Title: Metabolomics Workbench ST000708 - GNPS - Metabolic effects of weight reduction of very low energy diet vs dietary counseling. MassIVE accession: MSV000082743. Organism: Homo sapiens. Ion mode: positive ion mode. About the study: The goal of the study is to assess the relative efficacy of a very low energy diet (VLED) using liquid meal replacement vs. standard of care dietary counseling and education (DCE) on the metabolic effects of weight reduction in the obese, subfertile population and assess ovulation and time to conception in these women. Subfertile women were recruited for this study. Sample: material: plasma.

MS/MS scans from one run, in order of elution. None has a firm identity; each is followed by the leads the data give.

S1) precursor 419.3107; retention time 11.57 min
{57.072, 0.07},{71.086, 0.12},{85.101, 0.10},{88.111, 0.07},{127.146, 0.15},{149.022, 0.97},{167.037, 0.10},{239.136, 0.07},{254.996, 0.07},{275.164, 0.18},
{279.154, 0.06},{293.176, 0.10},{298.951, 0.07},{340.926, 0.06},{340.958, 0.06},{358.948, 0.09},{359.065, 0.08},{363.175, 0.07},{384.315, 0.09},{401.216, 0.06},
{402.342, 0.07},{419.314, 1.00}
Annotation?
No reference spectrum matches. No confident formula. Small ions: 88.111 C5H14N+, 85.101 C6H13+.

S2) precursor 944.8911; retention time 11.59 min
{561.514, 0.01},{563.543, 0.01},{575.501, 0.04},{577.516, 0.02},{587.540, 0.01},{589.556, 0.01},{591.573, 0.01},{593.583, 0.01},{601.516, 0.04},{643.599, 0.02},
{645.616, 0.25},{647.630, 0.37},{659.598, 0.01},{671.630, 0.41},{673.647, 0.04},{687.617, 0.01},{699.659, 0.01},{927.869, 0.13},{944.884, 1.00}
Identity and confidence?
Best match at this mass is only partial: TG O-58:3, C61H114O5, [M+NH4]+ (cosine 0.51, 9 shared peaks). No confident formula. Neutral losses: NH3 to 927.869.

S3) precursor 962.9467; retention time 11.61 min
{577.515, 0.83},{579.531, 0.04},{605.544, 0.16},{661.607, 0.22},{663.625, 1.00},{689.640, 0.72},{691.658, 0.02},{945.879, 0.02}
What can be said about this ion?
Ion formula probably C62H124NO5+.

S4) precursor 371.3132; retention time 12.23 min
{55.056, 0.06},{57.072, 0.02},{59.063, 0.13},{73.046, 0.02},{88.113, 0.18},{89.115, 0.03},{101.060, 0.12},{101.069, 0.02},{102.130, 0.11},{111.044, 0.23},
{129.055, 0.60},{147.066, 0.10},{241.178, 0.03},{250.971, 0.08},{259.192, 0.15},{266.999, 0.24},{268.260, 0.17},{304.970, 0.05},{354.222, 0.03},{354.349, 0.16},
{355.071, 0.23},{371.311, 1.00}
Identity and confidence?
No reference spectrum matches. No confident formula. Small ions: 129.055 C6H9O3+, 111.044 C6H7O2+, 101.060 C5H9O2+.

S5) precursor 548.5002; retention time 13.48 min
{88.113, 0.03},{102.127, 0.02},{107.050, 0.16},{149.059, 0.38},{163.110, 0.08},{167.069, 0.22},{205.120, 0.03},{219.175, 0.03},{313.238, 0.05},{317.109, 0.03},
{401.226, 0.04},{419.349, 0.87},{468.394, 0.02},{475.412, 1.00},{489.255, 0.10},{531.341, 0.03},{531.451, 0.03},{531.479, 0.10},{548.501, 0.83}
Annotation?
Likely Irganox 1076, CCCCCCCCCCCCCCCCCCOC(=O)CCc1cc(C(C)(C)C)c(O)c(C(C)(C)C)c1 or a close isomer (C35H62O3, [M+NH4]+). Likely class: Fatty Acyls.
Candidates for C35H62O3 [M+NH4]+, with the chance of each: Irganox 1076, CCCCCCCCCCCCCCCCCCOC(=O)CCc1cc(C(C)(C)C)c(O)c(C(C)(C)C)c1: 38%; octadecyl 3-(2,3-ditert-butyl-4-hydroxyphenyl)propanoate, CCCCCCCCCCCCCCCCCCOC(=O)CCc1ccc(O)c(C(C)(C)C)c1C(C)(C)C: 3%; other: 59%
Peak assignments: m/z 548.501 C35H66NO3+ (precursor); m/z 475.412 C31H55O3+; m/z 419.349 C27H47O3+; m/z 167.069 C9H11O3+; m/z 163.110 C11H15O+; m/z 149.059 C9H9O2+

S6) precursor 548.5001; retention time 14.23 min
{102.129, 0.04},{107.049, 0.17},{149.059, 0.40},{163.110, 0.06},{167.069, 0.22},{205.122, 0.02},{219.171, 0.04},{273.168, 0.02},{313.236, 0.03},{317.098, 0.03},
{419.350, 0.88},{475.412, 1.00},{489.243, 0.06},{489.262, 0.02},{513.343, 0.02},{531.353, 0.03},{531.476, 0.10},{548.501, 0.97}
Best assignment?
Likely Irganox 1076, CCCCCCCCCCCCCCCCCCOC(=O)CCc1cc(C(C)(C)C)c(O)c(C(C)(C)C)c1 or a close isomer (C35H62O3, [M+NH4]+). Likely class: Fatty Acyls.
Candidates for C35H62O3 [M+NH4]+, with the chance of each: Irganox 1076, CCCCCCCCCCCCCCCCCCOC(=O)CCc1cc(C(C)(C)C)c(O)c(C(C)(C)C)c1: 39%; octadecyl 3-(2,3-ditert-butyl-4-hydroxyphenyl)propanoate, CCCCCCCCCCCCCCCCCCOC(=O)CCc1ccc(O)c(C(C)(C)C)c1C(C)(C)C: 3%; other: 58%
Peak assignments: m/z 548.501 C35H66NO3+ (precursor); m/z 531.476 C35H63O3+; m/z 475.412 C31H55O3+; m/z 419.350 C27H47O3+; m/z 167.069 C9H11O3+; m/z 149.059 C9H9O2+; m/z 107.049 C7H7O+

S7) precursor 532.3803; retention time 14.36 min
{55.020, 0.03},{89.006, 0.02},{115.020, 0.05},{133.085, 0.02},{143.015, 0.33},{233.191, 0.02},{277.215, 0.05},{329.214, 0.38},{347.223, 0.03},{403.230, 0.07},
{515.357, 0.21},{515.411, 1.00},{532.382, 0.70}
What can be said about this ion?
Ion formula probably C28H54NO8+.

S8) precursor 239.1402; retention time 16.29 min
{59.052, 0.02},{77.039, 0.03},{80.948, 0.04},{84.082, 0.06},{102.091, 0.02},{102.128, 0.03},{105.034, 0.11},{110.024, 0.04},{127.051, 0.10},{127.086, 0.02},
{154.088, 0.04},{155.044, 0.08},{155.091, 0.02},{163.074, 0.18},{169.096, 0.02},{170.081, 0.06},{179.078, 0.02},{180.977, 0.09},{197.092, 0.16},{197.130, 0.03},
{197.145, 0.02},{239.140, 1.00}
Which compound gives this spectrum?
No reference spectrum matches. No confident formula. Neutral losses: C2H2O to 197.130. Small ions: 170.081 C8H12NO3+, 102.128 C6H16N+.

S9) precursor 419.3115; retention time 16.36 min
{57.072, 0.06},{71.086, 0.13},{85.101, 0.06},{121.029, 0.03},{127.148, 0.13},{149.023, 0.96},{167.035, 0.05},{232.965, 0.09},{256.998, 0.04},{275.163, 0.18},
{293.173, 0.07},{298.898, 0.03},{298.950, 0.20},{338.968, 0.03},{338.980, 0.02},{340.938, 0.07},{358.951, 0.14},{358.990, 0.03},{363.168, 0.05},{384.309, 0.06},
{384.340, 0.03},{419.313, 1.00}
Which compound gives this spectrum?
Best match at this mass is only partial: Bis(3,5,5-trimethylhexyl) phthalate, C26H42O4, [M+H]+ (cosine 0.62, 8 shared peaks). No confident formula. Small ions: 127.148 C9H19+, 85.101 C6H13+.

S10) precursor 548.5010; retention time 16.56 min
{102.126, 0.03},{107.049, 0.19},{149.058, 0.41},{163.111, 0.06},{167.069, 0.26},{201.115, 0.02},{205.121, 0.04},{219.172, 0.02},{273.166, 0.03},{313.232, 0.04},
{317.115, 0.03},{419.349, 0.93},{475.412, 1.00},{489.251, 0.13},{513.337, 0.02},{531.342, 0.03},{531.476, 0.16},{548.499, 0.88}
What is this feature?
Likely Irganox 1076, CCCCCCCCCCCCCCCCCCOC(=O)CCc1cc(C(C)(C)C)c(O)c(C(C)(C)C)c1 or a close isomer (C35H62O3, [M+NH4]+). Likely class: Fatty Acyls.
Candidates for C35H62O3 [M+NH4]+, with the chance of each: Irganox 1076, CCCCCCCCCCCCCCCCCCOC(=O)CCc1cc(C(C)(C)C)c(O)c(C(C)(C)C)c1: 38%; octadecyl 3-(2,3-ditert-butyl-4-hydroxyphenyl)propanoate, CCCCCCCCCCCCCCCCCCOC(=O)CCc1ccc(O)c(C(C)(C)C)c1C(C)(C)C: 3%; other: 59%
Peak assignments: m/z 548.499 C35H66NO3+ (precursor); m/z 531.476 C35H63O3+; m/z 475.412 C31H55O3+; m/z 419.349 C27H47O3+; m/z 167.069 C9H11O3+; m/z 163.111 C11H15O+; m/z 149.058 C9H9O2+; m/z 107.049 C7H7O+

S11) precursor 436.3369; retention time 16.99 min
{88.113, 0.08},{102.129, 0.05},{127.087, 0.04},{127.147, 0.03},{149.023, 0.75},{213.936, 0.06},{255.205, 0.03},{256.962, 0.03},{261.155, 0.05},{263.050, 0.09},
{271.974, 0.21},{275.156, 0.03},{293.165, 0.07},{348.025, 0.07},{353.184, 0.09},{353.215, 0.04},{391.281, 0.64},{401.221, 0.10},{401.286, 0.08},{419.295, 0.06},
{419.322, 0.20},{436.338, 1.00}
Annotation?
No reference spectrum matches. No confident formula. Neutral losses: C2H7N to 391.281. Small ions: 127.087 C6H11N2O+.

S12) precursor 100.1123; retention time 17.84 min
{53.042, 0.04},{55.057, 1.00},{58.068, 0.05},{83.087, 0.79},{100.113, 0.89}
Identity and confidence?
Ion formula C6H14N+; adduct and structure open.

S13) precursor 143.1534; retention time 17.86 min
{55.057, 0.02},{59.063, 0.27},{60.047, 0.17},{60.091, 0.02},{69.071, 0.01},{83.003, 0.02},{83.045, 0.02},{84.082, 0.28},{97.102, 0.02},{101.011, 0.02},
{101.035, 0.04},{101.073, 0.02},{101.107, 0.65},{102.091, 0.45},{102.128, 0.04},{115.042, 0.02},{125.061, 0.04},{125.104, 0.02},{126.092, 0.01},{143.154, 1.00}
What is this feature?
Ion formula probably C8H19N2+. This spectrum alone may not be enough to confirm it.

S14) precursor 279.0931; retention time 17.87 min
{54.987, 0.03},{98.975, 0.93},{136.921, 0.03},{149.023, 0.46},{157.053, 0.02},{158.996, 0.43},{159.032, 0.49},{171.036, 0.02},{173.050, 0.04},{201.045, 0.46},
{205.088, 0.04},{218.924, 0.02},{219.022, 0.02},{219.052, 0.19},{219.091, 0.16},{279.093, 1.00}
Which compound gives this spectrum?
Ion formula C18H16OP+; adduct and structure open. Some main peaks are unassigned, so the spectrum may be mixed.

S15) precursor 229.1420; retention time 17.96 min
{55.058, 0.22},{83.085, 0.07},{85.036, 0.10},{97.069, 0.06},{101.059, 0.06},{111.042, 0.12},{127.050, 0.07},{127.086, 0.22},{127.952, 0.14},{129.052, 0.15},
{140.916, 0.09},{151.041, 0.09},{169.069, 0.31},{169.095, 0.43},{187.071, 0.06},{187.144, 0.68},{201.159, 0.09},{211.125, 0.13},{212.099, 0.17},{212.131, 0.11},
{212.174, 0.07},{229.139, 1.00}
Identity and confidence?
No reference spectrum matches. No confident formula. Neutral losses: C6H10O4 to 83.085. Small ions: 83.085 C6H11+.

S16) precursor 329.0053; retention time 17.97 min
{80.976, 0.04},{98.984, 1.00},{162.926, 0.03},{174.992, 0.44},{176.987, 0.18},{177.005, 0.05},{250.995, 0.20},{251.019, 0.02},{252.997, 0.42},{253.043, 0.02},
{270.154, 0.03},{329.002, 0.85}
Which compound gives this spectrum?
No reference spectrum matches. Tentative formulas, best first: C9H12N2NaO6P2+, score 0.12.

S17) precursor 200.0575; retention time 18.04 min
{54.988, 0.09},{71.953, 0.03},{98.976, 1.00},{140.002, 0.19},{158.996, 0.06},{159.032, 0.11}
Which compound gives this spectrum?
Reads as calcium adduct ion (CaC7H14NO3+).

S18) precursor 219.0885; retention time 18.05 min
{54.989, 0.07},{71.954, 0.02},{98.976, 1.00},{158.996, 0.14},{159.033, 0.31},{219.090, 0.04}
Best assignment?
Likely metal adduct ion.

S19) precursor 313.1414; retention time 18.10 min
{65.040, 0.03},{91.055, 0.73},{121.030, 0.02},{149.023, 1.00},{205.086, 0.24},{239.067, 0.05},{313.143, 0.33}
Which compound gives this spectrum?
Likely Benzyl butyl phthalate, CCCCOC(=O)c1ccccc1C(=O)OCc1ccccc1 or a close isomer (C19H20O4, [M+H]+). Likely class: Benzene and substituted derivatives. This scan alone may not settle the call.
Candidates for C19H20O4 [M+H]+, with the chance of each: Benzyl butyl phthalate, CCCCOC(=O)c1ccccc1C(=O)OCc1ccccc1: 79%; other: 21%
Peak assignments: m/z 313.143 C19H21O4+ (precursor); m/z 205.086 C12H13O3+; m/z 149.023 C8H5O3+; m/z 91.055 C7H7+

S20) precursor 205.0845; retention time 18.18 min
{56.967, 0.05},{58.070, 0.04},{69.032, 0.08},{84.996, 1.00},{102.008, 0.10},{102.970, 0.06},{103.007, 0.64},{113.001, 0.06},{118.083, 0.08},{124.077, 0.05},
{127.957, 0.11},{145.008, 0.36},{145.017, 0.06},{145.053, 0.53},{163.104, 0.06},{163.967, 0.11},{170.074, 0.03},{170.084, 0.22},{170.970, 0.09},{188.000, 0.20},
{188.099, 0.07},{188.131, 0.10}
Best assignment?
Reads as calcium adduct ion (CaC6H17N2O3+).

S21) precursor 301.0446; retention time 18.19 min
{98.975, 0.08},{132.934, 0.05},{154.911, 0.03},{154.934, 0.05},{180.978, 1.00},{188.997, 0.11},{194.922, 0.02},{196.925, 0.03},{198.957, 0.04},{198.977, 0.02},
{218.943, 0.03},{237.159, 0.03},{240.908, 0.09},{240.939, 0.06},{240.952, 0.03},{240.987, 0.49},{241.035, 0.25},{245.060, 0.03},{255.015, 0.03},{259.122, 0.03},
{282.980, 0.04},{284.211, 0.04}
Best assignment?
Likely inorganic or metal-containing ion.

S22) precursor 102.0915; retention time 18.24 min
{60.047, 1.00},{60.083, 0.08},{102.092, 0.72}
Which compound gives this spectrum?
Ion formula probably C5H12NO+.
